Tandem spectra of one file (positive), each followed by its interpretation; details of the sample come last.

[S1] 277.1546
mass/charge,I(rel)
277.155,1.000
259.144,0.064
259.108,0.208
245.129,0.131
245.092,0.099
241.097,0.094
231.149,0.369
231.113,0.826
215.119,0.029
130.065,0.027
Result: Ion C15H21N2O3+, likely [M+H]+ of C15H20N2O3; structure open. Estimated probability 0.83. Elutes at 212 s.
Assigned peaks: 277.155 = C15H21N2O3+ (precursor); 245.129 = C14H17N2O2+ loss of CH4O; 231.113 = C13H15N2O2+ loss of C2H6O

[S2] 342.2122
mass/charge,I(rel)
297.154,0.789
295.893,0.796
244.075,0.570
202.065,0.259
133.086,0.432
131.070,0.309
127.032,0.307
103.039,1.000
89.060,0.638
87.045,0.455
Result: Ion C14H32NO8+, likely [M+NH4]+ of C14H28O8; structure open. Estimated probability 0.86. Elutes at 178 s.
Assigned peaks: 297.154 = C12H25O8+ loss of C2H7N; 133.086 = C6H13O3+; 131.070 = C6H11O3+; 103.039 = C4H7O3+; 89.060 = C4H9O2+; 87.045 = C4H7O2+
Chance of each structure for C14H28O8 [M+NH4]+: CCOC(=O)COCCOCCOCCOCCOCCO, p=0.42; something else, p=0.58

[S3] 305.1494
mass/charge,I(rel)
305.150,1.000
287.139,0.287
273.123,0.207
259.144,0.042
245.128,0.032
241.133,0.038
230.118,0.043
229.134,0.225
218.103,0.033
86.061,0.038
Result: Ion formula C16H21N2O4+; adduct and structure open. Estimated probability 0.99. Elutes at 202 s.
Assigned peaks: 305.150 = C16H21N2O4+ (precursor); 273.123 = C15H17N2O3+ loss of CH4O; 241.133 = C15H17N2O+ loss of CH2O2 + H2O; 230.118 = C14H16NO2+ loss of C2H5NO2; 229.134 = C14H17N2O+ loss of C2H4O3; 86.061 = C4H8NO+

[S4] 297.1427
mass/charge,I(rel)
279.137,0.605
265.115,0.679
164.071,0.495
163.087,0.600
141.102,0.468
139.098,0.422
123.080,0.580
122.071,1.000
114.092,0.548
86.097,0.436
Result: Small ions: 141.102 C7H13N2O+, 139.098 C6H11N4+, 122.071 C6H8N3+, 114.092 C6H12NO+, 86.097 C5H12N+. Often a marker: 86.097 (leucine or isoleucine immonium); isomers are possible. No formula scored well. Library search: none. Elutes at 161 s.

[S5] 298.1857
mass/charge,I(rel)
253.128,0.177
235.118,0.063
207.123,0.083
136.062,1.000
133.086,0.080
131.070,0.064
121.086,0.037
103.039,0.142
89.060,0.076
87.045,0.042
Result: Ion formula C12H28NO7+; adduct and structure open. A better scan would help confirm this. Elutes at 150 s.

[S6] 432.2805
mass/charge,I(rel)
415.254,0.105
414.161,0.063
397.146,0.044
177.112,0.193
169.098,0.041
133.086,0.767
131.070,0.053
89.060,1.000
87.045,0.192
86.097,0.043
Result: Likely Nonaethylene glycol, OCCOCCOCCOCCOCCOCCOCCOCCOCCO (C18H38O10, [M+NH4]+). Estimated probability 0.85. Elutes at 210 s.
Assigned peaks: 415.254 = C18H39O10+ loss of NH3; 177.112 = C8H17O4+ from *CCOCCOCCOCCO; 133.086 = C6H13O3+ from *CCOCCOCCO; 131.070 = C6H11O3+; 89.060 = C4H9O2+ from *CCOCCO; 87.045 = C4H7O2+
Chance of each structure for C18H38O10 [M+NH4]+: Nonaethylene glycol, OCCOCCOCCOCCOCCOCCOCCOCCOCCO, p=0.85; something else, p=0.15

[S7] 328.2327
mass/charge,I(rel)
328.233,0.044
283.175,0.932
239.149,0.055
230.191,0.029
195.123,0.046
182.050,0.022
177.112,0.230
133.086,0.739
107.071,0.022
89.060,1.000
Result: Tentatively CCOCCOCCOCCOCCOCCOCCO (C14H30O7, [M+NH4]+). Likely class: Organooxygen compounds. Estimated probability 0.63. Elutes at 174 s.
Assigned peaks: 328.233 = C14H34NO7+ (precursor); 283.175 = C12H27O7+ loss of C2H7N; 239.149 = C10H23O6+ loss of C4H11NO; 195.123 = C8H19O5+; 177.112 = C8H17O4+; 133.086 = C6H13O3+; 89.060 = C4H9O2+
Chance of each structure for C14H30O7 [M+NH4]+: CCOCCOCCOCCOCCOCCOCCO, p=0.63; something else, p=0.37

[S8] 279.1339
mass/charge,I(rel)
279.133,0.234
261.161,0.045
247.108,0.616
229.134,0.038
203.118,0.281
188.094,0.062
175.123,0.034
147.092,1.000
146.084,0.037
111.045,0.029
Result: Tentatively alpha-ribazole, Cc1cc2ncn(C3OC(CO)C(O)C3O)c2cc1C (C14H18N2O4, [M+H]+). Estimated probability 0.69. Elutes at 194 s.
Assigned peaks: 279.133 = C14H19N2O4+ (precursor); 247.108 = C13H15N2O3+ loss of CH4O; 203.118 = C12H15N2O+ loss of C2H4O3; 147.092 = C9H11N2+
Chance of each structure for C14H18N2O4 [M+H]+: alpha-ribazole, Cc1cc2ncn(C3OC(CO)C(O)C3O)c2cc1C, p=0.69; something else, p=0.31

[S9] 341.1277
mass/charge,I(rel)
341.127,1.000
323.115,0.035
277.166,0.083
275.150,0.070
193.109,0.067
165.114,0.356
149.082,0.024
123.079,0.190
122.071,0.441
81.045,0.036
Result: Small ions: 165.114 C8H13N4+, 149.082 C7H9N4+, 122.071 C6H8N3+, 81.045 C4H5N2+. Ranked ion formulas (unconfirmed): C14H21N4O4S+ (96% of fragment height). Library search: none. Elutes at 196 s.

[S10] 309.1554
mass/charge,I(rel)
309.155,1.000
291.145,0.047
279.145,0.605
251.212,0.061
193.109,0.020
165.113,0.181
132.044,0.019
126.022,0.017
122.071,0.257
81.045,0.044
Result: Best ion formula, uncertain: C14H21N4O4+. Estimated probability 0.85. Elutes at 131 s.
Assigned peaks: 309.155 = C14H21N4O4+ (precursor); 291.145 = C14H19N4O3+ loss of H2O; 279.145 = C13H19N4O3+ loss of CH2O; 122.071 = C6H8N3+; 81.045 = C4H5N2+

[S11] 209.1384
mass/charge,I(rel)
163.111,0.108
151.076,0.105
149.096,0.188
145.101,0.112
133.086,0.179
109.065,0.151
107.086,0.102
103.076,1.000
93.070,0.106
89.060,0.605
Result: Ranked ion formulas (unconfirmed): C9H21O5+ (62% of fragment height). The first would be C9H20O5 as [M+H]+. Under C9H21O5+: fragment formulas: 133.086 C6H13O3+, 109.065 C7H9O+, 107.086 C8H11+, 103.076 C5H11O2+, 93.070 C7H9+, 89.060 C4H9O2+. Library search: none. Elutes at 168 s.

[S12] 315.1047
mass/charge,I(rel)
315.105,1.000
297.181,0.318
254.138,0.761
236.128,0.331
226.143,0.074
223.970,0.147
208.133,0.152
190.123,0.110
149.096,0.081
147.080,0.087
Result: Small ions: 149.096 C10H13O+. No formula scored well. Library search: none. Elutes at 150 s.

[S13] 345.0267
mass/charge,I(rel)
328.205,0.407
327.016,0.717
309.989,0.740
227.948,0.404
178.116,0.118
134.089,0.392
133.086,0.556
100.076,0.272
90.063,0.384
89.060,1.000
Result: Mass differences fit H2O to 327.016, H2O + NH3 to 309.989. Small ions: 133.086 C6H13O3+, 100.076 C5H10NO+, 89.060 C4H9O2+. Often a marker: 133.086 (polyethylene glycol unit), 89.060 (polyethylene glycol unit); isomers are possible. No formula scored well. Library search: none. Elutes at 195 s.

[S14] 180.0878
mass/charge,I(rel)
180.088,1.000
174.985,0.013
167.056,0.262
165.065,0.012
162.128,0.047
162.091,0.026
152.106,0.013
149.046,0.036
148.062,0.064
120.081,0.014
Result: Likely siloxane background ion. Estimated probability 0.95. Elutes at 124 s.

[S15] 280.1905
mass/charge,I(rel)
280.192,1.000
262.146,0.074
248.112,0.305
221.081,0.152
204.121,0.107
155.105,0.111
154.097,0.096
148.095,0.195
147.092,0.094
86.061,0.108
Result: Best ion formula, uncertain: C16H26NO3+. Elutes at 198 s.

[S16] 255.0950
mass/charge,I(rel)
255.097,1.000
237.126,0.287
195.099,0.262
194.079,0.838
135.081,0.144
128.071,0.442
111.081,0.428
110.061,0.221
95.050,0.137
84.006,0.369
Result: Ion C9H16N2NaO5+, likely [M+Na]+ of C9H16N2O5; structure open. Estimated probability 0.90. Elutes at 162 s.
Assigned peaks: 255.097 = C9H16N2NaO5+ (precursor); 194.079 = C8H13NNaO3+ loss of CH3NO2; 135.081 = C9H11O+; 128.071 = C6H10NO2+; 111.081 = C7H11O+; 110.061 = C6H8NO+; 95.050 = C6H7O+; 84.006 = CH3NNaO2+

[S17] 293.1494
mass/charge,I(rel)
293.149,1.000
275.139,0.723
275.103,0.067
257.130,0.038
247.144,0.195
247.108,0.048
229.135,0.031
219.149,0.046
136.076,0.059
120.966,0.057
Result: Ion formula C15H21N2O4+; adduct and structure open. Elutes at 164 s.

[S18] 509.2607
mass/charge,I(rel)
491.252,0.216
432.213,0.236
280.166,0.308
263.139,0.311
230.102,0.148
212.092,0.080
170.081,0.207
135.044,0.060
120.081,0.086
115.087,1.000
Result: Best ion formula, uncertain: C24H37N4O8+. This ion alone may not settle the call. Estimated probability 0.81. Elutes at 211 s.
Assigned peaks: 491.252 = C24H35N4O7+ loss of H2O; 432.213 = C22H30N3O6+ loss of C2H7NO2; 280.166 = C14H22N3O3+; 263.139 = C14H19N2O3+; 212.092 = C10H14NO4+; 170.081 = C8H12NO3+; 135.044 = C8H7O2+; 120.081 = C8H10N+; 115.087 = C5H11N2O+

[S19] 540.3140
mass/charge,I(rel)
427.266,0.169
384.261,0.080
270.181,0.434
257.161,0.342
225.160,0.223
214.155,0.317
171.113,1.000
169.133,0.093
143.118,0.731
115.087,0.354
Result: Small ions: 143.118 C7H15N2O+, 115.087 C5H11N2O+. No formula scored well. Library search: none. Elutes at 200 s.

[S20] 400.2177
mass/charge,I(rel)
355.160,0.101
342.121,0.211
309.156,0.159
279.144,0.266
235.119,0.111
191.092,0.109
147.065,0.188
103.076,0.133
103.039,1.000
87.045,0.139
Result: Ion C16H34NO10+, likely [M+NH4]+ of C16H30O10; structure open. Likely class: Carboxylic acids and derivatives. Estimated probability 0.88. Elutes at 207 s.
Assigned peaks: 355.160 = C14H27O10+ loss of C2H7N; 309.156 = C13H25O8+ loss of C3H9NO2; 279.144 = C12H23O7+; 235.119 = C10H19O6+; 191.092 = C8H15O5+; 147.065 = C6H11O4+; 103.076 = C5H11O2+; 103.039 = C4H7O3+; 87.045 = C4H7O2+
Chance of each structure for C16H30O10 [M+NH4]+: COC(=O)CCOCCOCCOCCOCCOCCOCC(=O)O, p=0.14; CCOC(=O)COCCOCCOCCOCCOCCOCC(=O)O (in silico), p=0.11; something else, p=0.75

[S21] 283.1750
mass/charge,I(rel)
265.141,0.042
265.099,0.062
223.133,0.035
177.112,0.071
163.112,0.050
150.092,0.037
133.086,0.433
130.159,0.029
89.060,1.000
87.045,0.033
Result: Likely Hexaethylene glycol, OCCOCCOCCOCCOCCOCCO (C12H26O7, [M+H]+). Likely class: Organooxygen compounds. Estimated probability 0.89. Elutes at 178 s.
Assigned peaks: 177.112 = C8H17O4+ from *CCOCCOCCOCCO; 163.112 = C11H15O+; 133.086 = C6H13O3+ from *CCOCCOCCO; 89.060 = C4H9O2+ from *CCOCCO
Chance of each structure for C12H26O7 [M+H]+: Hexaethylene glycol, OCCOCCOCCOCCOCCOCCO, p=0.89; something else, p=0.11

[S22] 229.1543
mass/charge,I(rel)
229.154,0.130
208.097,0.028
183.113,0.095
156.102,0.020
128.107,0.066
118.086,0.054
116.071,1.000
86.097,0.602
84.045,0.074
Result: Tentatively H-Ile-Pro-OH, CCC(C)C(N)C(=O)N1CCCC1C(=O)O or a related isomer (C11H20N2O3, [M+H]+). Estimated probability 0.50. Elutes at 146 s.
Assigned peaks: 229.154 = C11H21N2O3+ (precursor); 183.113 = C9H15N2O2+ loss of C2H6O; 128.107 = C7H14NO+; 118.086 = C5H12NO2+; 116.071 = C5H10NO2+; 86.097 = C5H12N+; 84.045 = C4H6NO+
Chance of each structure for C11H20N2O3 [M+H]+: H-Ile-Pro-OH, CCC(C)C(N)C(=O)N1CCCC1C(=O)O, p=0.18; Leucylproline, CC(C)CC(N)C(=O)N1CCCC1C(=O)O, p=0.14; something else, p=0.68

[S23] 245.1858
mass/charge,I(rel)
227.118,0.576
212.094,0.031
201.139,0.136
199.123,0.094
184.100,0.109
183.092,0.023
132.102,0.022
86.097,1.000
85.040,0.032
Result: Tentatively Leucylleucine, CC(C)CC(N)C(=O)NC(CC(C)C)C(=O)O or a related isomer (C12H24N2O3, [M+H]+). Likely class: Carboxylic acids and derivatives. Estimated probability 0.59. Elutes at 205 s.
Assigned peaks: 86.097 = C5H12N+
Chance of each structure for C12H24N2O3 [M+H]+: Leucylleucine, CC(C)CC(N)C(=O)NC(CC(C)C)C(=O)O, p=0.36; H-Leu-Ile-OH, CCC(C)C(NC(=O)C(N)CC(C)C)C(=O)O, p=0.04; H-Ile-Leu-OH, CCC(C)C(N)C(=O)NC(CC(C)C)C(=O)O, p=0.03; something else, p=0.57

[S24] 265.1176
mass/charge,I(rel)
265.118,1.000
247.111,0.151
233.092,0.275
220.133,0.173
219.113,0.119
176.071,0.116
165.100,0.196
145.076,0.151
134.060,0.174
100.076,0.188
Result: Best ion formula, uncertain: C13H17N2O4+. Estimated probability 0.60. Elutes at 159 s.
Assigned peaks: 265.118 = C13H17N2O4+ (precursor); 233.092 = C12H13N2O3+ loss of CH4O; 219.113 = C12H15N2O2+ loss of CH2O2; 176.071 = C10H10NO2+ loss of C3H7NO2; 145.076 = C9H9N2+; 134.060 = C8H8NO+; 100.076 = C5H10NO+

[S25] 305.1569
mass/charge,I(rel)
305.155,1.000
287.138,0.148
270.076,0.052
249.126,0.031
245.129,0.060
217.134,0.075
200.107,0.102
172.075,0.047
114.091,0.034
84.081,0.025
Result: Small ions: 114.091 C6H12NO+, 84.081 C5H10N+. Often a marker: 84.081 (lysine or pipecolate immonium); isomers are possible. No formula scored well. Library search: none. Elutes at 178 s.

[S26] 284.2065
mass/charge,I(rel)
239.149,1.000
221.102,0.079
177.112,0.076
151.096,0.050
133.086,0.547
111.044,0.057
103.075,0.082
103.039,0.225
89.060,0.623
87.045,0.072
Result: Tentatively 3,6,9,12,15-Pentaoxaheptadecan-1-ol, CCOCCOCCOCCOCCOCCO (C12H26O6, [M+NH4]+). Estimated probability 0.52. Elutes at 149 s.
Assigned peaks: 239.149 = C10H23O6+ loss of C2H7N; 151.096 = C6H15O4+; 133.086 = C6H13O3+; 111.044 = C6H7O2+; 103.075 = C5H11O2+; 103.039 = C4H7O3+; 89.060 = C4H9O2+; 87.045 = C4H7O2+
Chance of each structure for C12H26O6 [M+NH4]+: 3,6,9,12,15-Pentaoxaheptadecan-1-ol, CCOCCOCCOCCOCCOCCO, p=0.52; something else, p=0.48

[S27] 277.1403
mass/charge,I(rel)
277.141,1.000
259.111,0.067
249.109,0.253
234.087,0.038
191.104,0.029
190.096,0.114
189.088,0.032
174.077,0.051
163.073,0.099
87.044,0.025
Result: Mass differences fit C2H4 to 249.109. Ranked ion formulas (unconfirmed): C12H17N6O2+ (78% of fragment height). Under C12H17N6O2+: fragment formulas: 249.109 C10H13N6O2+, 191.104 C8H11N6+, 189.088 C8H9N6+, 174.077 C8H8N5+, 163.073 C6H7N6+, 87.044 C4H7O2+. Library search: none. Elutes at 131 s.

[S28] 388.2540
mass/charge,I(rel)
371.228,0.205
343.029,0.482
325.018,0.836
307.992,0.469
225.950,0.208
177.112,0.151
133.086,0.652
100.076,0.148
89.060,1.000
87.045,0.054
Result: Likely Octaethylene glycol, OCCOCCOCCOCCOCCOCCOCCOCCO (C16H34O9, [M+NH4]+). Estimated probability 0.83. Elutes at 193 s.
Assigned peaks: 371.228 = C16H35O9+ loss of NH3; 177.112 = C8H17O4+ from *CCOCCOCCOCCO; 133.086 = C6H13O3+ from *CCOCCOCCO; 89.060 = C4H9O2+ from *CCOCCO; 87.045 = C4H7O2+
Chance of each structure for C16H34O9 [M+NH4]+: Octaethylene glycol, OCCOCCOCCOCCOCCOCCOCCOCCO, p=0.83; something else, p=0.17

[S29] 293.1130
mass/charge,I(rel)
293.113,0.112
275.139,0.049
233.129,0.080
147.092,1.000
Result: Ion C14H17N2O5+, likely [M+H]+ of C14H16N2O5; structure open. Estimated probability 0.79. Elutes at 189 s.
Assigned peaks: 293.113 = C14H17N2O5+ (precursor); 147.092 = C9H11N2+

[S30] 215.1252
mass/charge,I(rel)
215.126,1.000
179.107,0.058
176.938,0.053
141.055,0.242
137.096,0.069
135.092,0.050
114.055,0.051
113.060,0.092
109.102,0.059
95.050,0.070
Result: Small ions: 141.055 C7H9O3+, 135.092 C8H11N2+. No formula scored well. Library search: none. Elutes at 210 s.

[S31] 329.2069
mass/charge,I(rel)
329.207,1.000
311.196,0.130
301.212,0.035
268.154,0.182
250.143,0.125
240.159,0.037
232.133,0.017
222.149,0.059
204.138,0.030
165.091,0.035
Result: Best ion formula, uncertain: C16H29N2O5+. Estimated probability 0.63. Elutes at 214 s.
Assigned peaks: 329.207 = C16H29N2O5+ (precursor); 311.196 = C16H27N2O4+ loss of H2O; 301.212 = C15H29N2O4+ loss of CO; 268.154 = C14H22NO4+ loss of C2H7NO; 250.143 = C14H20NO3+ loss of C2H9NO2; 240.159 = C13H22NO3+ loss of C3H7NO2; 232.133 = C14H18NO2+ loss of C2H11NO3; 222.149 = C13H20NO2+; 204.138 = C13H18NO+; 165.091 = C10H13O2+

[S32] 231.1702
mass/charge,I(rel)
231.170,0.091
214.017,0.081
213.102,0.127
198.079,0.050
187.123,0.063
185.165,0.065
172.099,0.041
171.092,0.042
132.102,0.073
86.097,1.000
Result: Best ion formula, uncertain: C11H23N2O3+. This ion alone may not settle the call. Estimated probability 0.73. Elutes at 142 s.
Assigned peaks: 231.170 = C11H23N2O3+ (precursor); 185.165 = C10H21N2O+ loss of CH2O2; 132.102 = C6H14NO2+ loss of C5H9NO; 86.097 = C5H12N+

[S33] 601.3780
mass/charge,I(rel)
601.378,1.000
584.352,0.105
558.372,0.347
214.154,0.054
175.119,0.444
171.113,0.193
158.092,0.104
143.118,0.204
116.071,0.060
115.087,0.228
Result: Small ions: 171.113 C8H15N2O2+, 158.092 C6H12N3O2+, 143.118 C7H15N2O+, 116.071 C5H10NO2+, 115.087 C5H11N2O+. Ranked ion formulas (unconfirmed): C27H54N4NaO9+ (92% of fragment height). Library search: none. Elutes at 180 s.

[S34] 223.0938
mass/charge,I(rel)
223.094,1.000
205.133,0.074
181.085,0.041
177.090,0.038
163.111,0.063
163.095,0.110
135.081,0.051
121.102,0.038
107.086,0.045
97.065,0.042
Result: Ion formula C10H16NaO4+; adduct and structure open. This ion alone may not settle the call. Elutes at 187 s.

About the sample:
Source given for the study: environmental samples
Mass spectrometer: Q Exactive
Preparation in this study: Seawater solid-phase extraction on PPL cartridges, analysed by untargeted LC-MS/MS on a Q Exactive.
Material: coastal sea water DOM
Extract: PPL solid-phase extraction
Title: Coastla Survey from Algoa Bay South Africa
